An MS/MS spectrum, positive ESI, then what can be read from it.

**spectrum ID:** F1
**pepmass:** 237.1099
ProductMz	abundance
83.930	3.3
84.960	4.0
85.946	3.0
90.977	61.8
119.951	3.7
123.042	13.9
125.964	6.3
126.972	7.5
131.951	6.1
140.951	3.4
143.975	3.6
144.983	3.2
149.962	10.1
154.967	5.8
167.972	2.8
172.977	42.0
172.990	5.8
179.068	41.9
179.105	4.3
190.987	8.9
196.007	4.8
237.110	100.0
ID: Ion formula probably C11H18NaO4+. Possibly formed in the source. It comes off at 13.2 min.

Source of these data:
Source given for the study: environmental samples
Instrument: Q Exactive
Material: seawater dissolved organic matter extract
Setting: dark incubation experiment
Extract: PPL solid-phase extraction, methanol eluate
Time: initial
Data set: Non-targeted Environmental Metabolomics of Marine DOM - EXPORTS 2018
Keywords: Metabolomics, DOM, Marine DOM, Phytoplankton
